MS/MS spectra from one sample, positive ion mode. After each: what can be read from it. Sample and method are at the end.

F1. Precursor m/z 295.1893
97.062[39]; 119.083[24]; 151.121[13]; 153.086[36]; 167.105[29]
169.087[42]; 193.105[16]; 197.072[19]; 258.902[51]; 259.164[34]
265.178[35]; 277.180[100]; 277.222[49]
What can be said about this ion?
Mass differences fit H2O to 277.180, CH2O to 265.178. No confident formula. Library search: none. Observed at 9.2 min.

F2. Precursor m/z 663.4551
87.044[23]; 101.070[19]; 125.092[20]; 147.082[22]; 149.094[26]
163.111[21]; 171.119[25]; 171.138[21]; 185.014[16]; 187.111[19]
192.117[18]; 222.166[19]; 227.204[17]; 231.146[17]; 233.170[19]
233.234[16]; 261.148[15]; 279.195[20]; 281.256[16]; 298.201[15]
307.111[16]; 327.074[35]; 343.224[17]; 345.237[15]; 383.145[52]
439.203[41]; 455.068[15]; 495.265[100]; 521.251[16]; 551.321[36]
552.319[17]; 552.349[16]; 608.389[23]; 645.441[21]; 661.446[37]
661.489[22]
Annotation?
Composition C42H64O4P+; not identified further. A better scan would help confirm this. Observed at 9.2 min.

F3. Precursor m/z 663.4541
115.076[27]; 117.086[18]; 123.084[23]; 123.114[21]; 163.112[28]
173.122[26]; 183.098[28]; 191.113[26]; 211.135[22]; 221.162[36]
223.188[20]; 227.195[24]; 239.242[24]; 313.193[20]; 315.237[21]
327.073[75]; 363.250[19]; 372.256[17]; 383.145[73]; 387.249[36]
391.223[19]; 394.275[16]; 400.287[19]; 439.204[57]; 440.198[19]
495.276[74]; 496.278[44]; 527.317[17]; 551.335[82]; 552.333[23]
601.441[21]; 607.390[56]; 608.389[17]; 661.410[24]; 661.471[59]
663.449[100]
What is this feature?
Composition C42H64O4P+; not identified further. Much of the strong signal is not assigned to this ion. Observed at 9.2 min.

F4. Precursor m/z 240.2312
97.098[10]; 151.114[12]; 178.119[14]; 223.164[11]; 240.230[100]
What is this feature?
Tentative composition C15H30NO+. A better scan would help confirm this. Observed at 9.2 min.

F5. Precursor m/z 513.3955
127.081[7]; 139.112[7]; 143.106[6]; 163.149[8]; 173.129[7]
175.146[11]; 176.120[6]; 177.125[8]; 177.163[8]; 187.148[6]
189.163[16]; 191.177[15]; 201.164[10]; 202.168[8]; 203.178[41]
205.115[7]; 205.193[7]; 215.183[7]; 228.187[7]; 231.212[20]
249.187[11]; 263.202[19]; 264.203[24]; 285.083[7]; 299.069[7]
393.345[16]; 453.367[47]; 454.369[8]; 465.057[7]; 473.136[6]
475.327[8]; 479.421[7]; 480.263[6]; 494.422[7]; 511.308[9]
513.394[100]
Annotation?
Tentative composition C33H53O4+. Observed at 9.0 min.

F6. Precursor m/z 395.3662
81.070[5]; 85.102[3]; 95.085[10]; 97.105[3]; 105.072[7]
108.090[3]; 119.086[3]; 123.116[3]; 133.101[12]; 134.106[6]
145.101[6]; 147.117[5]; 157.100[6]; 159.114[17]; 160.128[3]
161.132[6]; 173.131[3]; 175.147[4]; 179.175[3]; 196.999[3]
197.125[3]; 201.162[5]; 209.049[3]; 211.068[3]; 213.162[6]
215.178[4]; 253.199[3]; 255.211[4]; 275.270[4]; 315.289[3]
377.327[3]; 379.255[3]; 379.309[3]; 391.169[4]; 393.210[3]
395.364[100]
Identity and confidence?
Tentative composition C29H47+. A better scan would help confirm this. Observed at 9.2 min.

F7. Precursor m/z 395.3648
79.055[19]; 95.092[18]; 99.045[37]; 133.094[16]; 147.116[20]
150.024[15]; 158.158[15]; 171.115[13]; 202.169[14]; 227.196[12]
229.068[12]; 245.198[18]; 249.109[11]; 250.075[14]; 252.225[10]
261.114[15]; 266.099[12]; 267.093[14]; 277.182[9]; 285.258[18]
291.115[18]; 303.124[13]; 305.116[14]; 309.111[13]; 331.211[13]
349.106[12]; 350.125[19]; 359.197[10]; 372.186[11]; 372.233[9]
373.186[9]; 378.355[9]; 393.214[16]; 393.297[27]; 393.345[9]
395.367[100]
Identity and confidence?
Tentative composition C29H47+. A better scan would help confirm this. Much of the strong signal is not assigned to this ion. Observed at 9.0 min.

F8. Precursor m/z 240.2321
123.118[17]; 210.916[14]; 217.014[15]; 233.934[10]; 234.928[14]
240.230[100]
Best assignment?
Tentative composition C15H30NO+. Observed at 9.1 min.

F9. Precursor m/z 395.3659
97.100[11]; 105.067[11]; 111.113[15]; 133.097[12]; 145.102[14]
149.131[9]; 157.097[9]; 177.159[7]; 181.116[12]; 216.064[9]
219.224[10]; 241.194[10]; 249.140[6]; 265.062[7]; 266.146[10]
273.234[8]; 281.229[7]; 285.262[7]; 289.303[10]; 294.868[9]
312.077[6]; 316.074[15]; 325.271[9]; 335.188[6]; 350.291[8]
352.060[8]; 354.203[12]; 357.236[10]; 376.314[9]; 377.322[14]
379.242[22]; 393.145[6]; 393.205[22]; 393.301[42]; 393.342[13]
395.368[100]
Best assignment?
Tentative composition C29H47+. A better scan would help confirm this. Much of the strong signal is not assigned to this ion. Observed at 9.1 min.

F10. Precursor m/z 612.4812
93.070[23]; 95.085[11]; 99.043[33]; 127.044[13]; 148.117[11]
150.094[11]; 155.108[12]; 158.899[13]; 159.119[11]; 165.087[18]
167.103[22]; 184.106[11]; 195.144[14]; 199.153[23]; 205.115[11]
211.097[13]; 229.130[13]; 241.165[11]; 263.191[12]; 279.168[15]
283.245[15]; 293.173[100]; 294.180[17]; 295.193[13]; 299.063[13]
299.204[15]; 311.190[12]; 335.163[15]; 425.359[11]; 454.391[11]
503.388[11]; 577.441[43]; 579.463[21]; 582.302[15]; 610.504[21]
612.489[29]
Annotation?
By mass alone: 95.085 C7H11+, 93.070 C7H9+. No confident formula. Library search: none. Observed at 9.0 min.

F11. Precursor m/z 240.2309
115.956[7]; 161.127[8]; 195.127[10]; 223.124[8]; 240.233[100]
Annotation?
Tentative composition C15H30NO+. A better scan would help confirm this. Observed at 9.0 min.

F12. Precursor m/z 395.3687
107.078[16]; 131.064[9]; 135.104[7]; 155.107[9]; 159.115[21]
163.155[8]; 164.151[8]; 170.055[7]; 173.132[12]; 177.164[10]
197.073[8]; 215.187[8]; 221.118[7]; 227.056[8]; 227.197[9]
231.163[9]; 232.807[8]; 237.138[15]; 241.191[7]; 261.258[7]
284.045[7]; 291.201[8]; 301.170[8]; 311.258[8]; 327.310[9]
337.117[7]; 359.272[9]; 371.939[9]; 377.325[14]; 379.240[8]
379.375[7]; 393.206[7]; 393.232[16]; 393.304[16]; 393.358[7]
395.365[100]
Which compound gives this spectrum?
Tentative composition C29H47+. A better scan would help confirm this. Observed at 9.1 min.

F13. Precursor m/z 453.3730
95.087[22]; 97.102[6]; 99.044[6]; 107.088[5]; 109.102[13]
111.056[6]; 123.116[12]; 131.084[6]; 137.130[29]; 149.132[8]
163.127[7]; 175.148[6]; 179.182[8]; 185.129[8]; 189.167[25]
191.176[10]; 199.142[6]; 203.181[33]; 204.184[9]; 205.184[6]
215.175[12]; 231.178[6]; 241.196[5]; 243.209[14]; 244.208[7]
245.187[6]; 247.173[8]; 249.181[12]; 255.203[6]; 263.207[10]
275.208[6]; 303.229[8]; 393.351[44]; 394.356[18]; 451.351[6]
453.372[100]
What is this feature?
Composition C31H49O2+; not identified further. Observed at 9.0 min.

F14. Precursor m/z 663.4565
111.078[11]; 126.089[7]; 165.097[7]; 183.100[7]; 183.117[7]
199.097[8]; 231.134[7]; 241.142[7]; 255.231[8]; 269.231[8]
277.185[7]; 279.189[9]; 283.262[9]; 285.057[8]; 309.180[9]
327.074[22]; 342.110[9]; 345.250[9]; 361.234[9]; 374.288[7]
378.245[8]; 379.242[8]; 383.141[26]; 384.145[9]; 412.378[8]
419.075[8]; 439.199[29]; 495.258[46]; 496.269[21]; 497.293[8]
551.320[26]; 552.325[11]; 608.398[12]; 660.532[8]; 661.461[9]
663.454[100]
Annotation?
Tentative composition C42H64O4P+. Observed at 9.2 min.

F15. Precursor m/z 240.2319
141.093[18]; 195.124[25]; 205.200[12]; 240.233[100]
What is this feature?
Tentative composition C15H30NO+. A better scan would help confirm this. Observed at 9.1 min.

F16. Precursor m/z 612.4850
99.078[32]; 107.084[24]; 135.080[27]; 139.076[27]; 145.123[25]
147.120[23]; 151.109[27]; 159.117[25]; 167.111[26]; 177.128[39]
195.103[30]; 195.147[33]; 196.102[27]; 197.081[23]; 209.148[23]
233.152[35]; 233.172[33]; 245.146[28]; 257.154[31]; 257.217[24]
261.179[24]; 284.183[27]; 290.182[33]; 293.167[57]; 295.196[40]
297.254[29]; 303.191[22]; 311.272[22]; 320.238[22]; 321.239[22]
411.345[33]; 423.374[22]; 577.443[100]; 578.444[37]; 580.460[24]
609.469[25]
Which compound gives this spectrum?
Mass differences fit CH4O to 580.460. By mass alone: 159.117 C12H15+. No confident formula. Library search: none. Observed at 9.1 min.

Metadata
Acquired on: maXis
Sample metadata: run type: blank
Dataset: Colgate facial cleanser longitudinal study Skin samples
